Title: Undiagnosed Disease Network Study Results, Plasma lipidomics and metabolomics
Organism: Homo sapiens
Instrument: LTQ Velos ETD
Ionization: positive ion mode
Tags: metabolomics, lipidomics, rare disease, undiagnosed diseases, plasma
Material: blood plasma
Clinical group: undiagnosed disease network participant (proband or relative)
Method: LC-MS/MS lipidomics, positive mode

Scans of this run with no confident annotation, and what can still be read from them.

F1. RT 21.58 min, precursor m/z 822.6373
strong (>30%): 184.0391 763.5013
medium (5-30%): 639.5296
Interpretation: Ion formula probably C48H89NO7P+. A better scan would help confirm this. Much of the strong signal is not assigned to this ion.

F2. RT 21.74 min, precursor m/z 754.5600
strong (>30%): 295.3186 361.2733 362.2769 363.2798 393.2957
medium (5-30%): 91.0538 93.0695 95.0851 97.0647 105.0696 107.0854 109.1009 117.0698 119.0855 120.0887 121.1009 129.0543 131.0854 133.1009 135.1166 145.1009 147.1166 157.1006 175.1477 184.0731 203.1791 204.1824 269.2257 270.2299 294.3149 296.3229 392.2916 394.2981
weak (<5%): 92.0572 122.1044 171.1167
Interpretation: Small ions: 157.1006 C12H13+, 147.1166 C11H15+, 145.1009 C11H13+, 135.1166 C10H15+, 133.1009 C10H13+, 131.0854 C10H11+, 129.0543 C6H9O3+, 121.1009 C9H13+, 119.0855 C9H11+, 117.0698 C9H9+, 109.1009 C8H13+, 107.0854 C8H11+, 105.0696 C8H9+, 97.0647 C6H9O+, 95.0851 C7H11+, 93.0695 C7H9+, 91.0538 C7H7+. Often a marker: 91.0538 (benzyl or tropylium); isomers are possible.

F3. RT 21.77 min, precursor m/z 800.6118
strong (>30%): 184.0848 757.5425
medium (5-30%): 185.0600 [C12H9O2+] 659.5679 741.5707
weak (<5%): 677.6711
Interpretation: Ion formula probably C45H87NO8P+. A better scan would help confirm this.

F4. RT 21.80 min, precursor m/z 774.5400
strong (>30%): 184.0441 731.4862 [C40H71NNaO7P+•]
medium (5-30%): 185.0247 414.2545 633.5021 651.5056 [C37H73NaO5P+]
Interpretation: Probably LPE 38:5, C43H78NO7P, as [M+Na]+. A better scan would help confirm this.

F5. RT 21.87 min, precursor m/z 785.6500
strong (>30%): 184.0636
medium (5-30%): 725.5915 [C42H82N2O5P+ (loss of C3H8O)] 726.5801 [C42H81NO6P+ (loss of C3H9N)] 767.7304
Interpretation: Probably SM 40:2;O2, C45H89N2O6P, as [M+H]+.

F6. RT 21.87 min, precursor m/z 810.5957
strong (>30%): 146.9816 [C2H5NaO4P+] 184.0730 605.5502 [C39H73O4+] 627.5309
medium (5-30%): 606.5530 628.5349 751.5230 [C41H77NaO8P+ (loss of C3H9N)]
weak (<5%): 467.2530 [C23H41NaO6P+] 752.5276 810.5970 [C44H86NNaO8P+ (precursor)]
Interpretation: Composition C44H86NNaO8P+; not identified further. A better scan would help confirm this.

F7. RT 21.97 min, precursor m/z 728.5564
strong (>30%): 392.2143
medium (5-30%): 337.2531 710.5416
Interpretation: Ion formula probably C41H79NO7P+.

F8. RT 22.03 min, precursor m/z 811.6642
strong (>30%): 184.0618 [C11H8N2O+•] 752.5742
medium (5-30%): 185.0046 753.5410 793.7060 794.6980
weak (<5%): 628.5773 [C38H79NO3P+]
Interpretation: A weak lead: SM 42:3;O2, C47H91N2O6P, [M+H]+. A better scan would help confirm this.

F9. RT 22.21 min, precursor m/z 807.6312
strong (>30%): 624.5684 748.5613 [C42H80NNaO6P+ (loss of C3H9N)]
medium (5-30%): 146.9816 [C2H5NaO4P+] 625.5717
Interpretation: A weak lead: SM 40:2;O2, C45H89N2O6P, [M+Na]+.

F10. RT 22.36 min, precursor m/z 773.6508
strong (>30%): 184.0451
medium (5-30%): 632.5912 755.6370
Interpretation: Composition C44H90N2O6P+; not identified further. A better scan would help confirm this.

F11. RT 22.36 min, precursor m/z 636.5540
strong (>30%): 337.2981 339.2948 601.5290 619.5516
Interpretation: Ion formula probably C39H74NO5+.

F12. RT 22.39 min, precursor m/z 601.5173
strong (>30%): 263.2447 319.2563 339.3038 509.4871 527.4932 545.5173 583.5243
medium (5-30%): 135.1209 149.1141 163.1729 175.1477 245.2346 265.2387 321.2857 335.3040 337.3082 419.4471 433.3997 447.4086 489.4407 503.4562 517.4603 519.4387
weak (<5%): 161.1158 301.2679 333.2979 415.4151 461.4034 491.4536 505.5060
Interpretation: Ion formula probably C39H69O4+. A better scan would help confirm this. Much of the strong signal is not assigned to this ion.

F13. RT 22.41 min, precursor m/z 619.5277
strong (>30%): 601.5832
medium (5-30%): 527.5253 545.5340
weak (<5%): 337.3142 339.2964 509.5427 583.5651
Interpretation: Likely inorganic or metal-containing ion.

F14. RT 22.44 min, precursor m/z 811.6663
strong (>30%): 184.0360 [C4H11NO5P+]
medium (5-30%): 751.5821 752.6325 [C45H87NO5P+ (loss of C2H5NO)] 793.6278
Interpretation: Probably SM 42:3;O2, C47H91N2O6P, as [M+H]+. A better scan would help confirm this.

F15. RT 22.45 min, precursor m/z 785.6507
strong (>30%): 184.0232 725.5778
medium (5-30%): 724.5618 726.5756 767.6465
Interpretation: Ion formula probably C45H90N2O6P+. A better scan would help confirm this.

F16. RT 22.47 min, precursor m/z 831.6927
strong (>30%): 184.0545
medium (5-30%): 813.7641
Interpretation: Ion formula probably C47H96N2O7P+. A better scan would help confirm this. Much of the strong signal is not assigned to this ion.
